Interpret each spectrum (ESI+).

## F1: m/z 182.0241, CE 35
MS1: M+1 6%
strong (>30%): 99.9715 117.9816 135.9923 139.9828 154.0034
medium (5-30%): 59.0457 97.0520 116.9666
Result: Reads as inorganic or metal-containing ion. RT 20.9 min.

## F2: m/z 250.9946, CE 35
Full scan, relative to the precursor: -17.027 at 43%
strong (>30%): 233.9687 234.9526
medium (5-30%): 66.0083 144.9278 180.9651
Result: Reads as inorganic or metal-containing ion. RT 21.0 min.

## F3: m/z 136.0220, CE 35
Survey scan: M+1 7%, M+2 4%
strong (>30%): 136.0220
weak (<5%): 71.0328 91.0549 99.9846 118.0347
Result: Ion formula probably C7H6NS+. RT 21.2 min.

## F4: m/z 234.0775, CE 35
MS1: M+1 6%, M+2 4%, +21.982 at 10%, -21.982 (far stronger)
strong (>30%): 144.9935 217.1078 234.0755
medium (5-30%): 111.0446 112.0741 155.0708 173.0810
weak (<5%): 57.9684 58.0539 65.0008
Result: [M+Na]+ of C7H17NO4S; best candidate, uncertain: C[N+](C)(CCO)CCCS(=O)(=O)[O-]. Class: Organic sulfonic acids and derivatives. RT 21.4 min.
Chance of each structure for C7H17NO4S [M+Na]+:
- C[N+](C)(CCO)CCCS(=O)(=O)[O-] 0.59
- none of these 0.41
Annotated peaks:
- 111.0446 C6H7O2+
- 112.0741 C4H11NNaO+
- 144.9935 C3H6NaO3S+

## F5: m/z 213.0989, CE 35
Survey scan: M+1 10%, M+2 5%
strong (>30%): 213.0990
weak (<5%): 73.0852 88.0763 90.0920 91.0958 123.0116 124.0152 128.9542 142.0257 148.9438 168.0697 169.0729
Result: The ion is C7H18NO4S+. What was isolated is the M+1 isotope of that ion. RT 21.5 min.

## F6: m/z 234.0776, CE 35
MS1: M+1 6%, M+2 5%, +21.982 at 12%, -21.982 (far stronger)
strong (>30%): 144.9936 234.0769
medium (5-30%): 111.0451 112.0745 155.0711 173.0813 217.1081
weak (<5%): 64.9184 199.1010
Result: [M+Na]+ of C7H17NO4S; best candidate, uncertain: C[N+](C)(CCO)CCCS(=O)(=O)[O-]. Class: Organic sulfonic acids and derivatives. RT 21.8 min.
Chance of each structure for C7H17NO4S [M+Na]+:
- C[N+](C)(CCO)CCCS(=O)(=O)[O-] 0.59
- none of these 0.41
Annotated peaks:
- 111.0451 C6H7O2+
- 112.0745 C4H11NNaO+
- 144.9936 C3H6NaO3S+
- 234.0769 precursor

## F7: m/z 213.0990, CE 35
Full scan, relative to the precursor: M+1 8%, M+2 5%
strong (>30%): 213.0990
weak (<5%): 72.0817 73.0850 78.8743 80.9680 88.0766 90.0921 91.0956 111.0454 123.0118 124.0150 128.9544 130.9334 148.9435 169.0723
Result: The ion is C7H18NO4S+. What was isolated is the M+1 isotope of that ion. RT 21.9 min.

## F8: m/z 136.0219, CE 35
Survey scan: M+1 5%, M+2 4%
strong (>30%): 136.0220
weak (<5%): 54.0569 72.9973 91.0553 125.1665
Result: Ion formula probably C7H6NS+. RT 22.0 min.

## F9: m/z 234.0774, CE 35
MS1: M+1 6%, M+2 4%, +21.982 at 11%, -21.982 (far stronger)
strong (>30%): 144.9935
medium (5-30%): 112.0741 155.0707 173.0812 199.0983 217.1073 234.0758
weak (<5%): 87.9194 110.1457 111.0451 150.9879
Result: [M+Na]+ of C7H17NO4S; best candidate, uncertain: C[N+](C)(CCO)CCCS(=O)(=O)[O-]. Class: Organic sulfonic acids and derivatives. RT 22.6 min.
Chance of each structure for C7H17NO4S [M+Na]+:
- C[N+](C)(CCO)CCCS(=O)(=O)[O-] 0.59
- none of these 0.41
Annotated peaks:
- 112.0741 C4H11NNaO+
- 144.9935 C3H6NaO3S+
- 234.0758 precursor

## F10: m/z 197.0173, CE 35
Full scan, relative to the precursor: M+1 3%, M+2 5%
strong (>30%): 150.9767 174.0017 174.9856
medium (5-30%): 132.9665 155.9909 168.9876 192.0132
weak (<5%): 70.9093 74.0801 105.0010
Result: Mass differences fit C2H4 to 168.9876, C2H6O to 150.9767. RT 22.6 min.

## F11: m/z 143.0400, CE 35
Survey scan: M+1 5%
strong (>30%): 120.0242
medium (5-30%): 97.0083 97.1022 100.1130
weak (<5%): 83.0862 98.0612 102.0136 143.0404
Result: Unassigned. RT 22.9 min.

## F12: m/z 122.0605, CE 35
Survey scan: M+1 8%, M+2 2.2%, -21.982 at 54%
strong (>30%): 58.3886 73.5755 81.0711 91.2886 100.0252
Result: Ion formula probably C7H8NO+. Possibly formed in the source. Some main peaks are unassigned, so the spectrum may be mixed. RT 23.4 min.

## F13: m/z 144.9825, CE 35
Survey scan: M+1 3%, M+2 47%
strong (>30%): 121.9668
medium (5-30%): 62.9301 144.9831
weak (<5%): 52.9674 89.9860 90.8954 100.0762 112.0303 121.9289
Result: Reads as inorganic or metal-containing ion. This scan alone may not settle the call. RT 23.7 min.

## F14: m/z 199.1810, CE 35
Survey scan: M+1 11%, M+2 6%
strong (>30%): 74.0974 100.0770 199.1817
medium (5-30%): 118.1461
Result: Likely formula C11H22N2O ([M+H]+, ion C11H23N2O+). Class: Organic carbonic acids and derivatives. RT 24.6 min.
Chance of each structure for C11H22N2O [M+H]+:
- 3-cyclohexyl-1,1-diethylurea, CCN(CC)C(=O)NC1CCCCC1 0.40
- none of these 0.60
Annotated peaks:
- 74.0974 C4H12N+
- 100.0770 C5H10NO+
- 199.1817 precursor

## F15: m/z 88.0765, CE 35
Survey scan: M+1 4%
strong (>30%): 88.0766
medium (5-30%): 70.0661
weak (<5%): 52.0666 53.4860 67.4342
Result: The ion is C4H10NO+. Possibly formed in the source. RT 26.2 min.
Annotated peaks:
- 70.0661 C4H8N+
- 88.0766 precursor

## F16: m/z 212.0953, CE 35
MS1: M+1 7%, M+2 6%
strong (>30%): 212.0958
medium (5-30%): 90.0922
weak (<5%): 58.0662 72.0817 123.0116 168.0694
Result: The ion is C7H18NO4S+. Class: Organic sulfonic acids and derivatives. RT 26.5 min.
Chance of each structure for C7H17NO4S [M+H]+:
- C[N+](C)(CCO)CCCS(=O)(=O)[O-] 0.30
- none of these 0.70
Annotated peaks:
- 58.0662 C3H8N+
- 72.0817 C4H10N+
- 90.0922 C4H12NO+
- 123.0116 C3H7O3S+
- 168.0694 C5H14NO3S+
- 212.0958 precursor

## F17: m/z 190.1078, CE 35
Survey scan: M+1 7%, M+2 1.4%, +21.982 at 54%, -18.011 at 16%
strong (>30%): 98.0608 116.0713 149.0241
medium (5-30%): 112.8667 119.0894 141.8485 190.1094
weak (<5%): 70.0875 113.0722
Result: The ion is C8H16NO4+. Class: Carboxylic acids and derivatives. This scan alone may not settle the call. RT 26.6 min.
Annotated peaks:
- 98.0608 C5H8NO+
- 116.0713 C5H10NO2+
- 190.1094 precursor

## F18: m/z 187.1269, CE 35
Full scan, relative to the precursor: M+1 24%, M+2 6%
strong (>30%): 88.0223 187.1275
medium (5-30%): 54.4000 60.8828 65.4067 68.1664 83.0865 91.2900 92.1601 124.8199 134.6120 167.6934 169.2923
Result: [M+H]+ of C9H18N2S; a weak lead is 3-cyclohexyl-1,1-dimethylthiourea, CN(C)C(=S)NC1CCCCC1 or something close to it. RT 27.4 min.
Chance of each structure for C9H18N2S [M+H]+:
- 3-cyclohexyl-1,1-dimethylthiourea, CN(C)C(=S)NC1CCCCC1 0.45
- none of these 0.55
Annotated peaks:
- 83.0865 C6H11+
- 88.0223 C3H6NS+
- 187.1275 precursor

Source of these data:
Organism: Mus musculus
Instrument: Thermo Q Exactive Orbitrap
Preparation in this study: Tissue homogenized in 80% methanol by bead mill, serum extracted with methanol, dried and reconstituted in 50% acetonitrile; ZIC-pHILIC UHPLC on Q Exactive Orbitrap, polarity switching.
This injection: health: diabetic pregnancy (hyperglycemic); material: fetal heart; time: embryonic day 10; treatment: 13C-glucose infusion of dam for 3 hours; genotype: Akita diabetic dam
Dataset: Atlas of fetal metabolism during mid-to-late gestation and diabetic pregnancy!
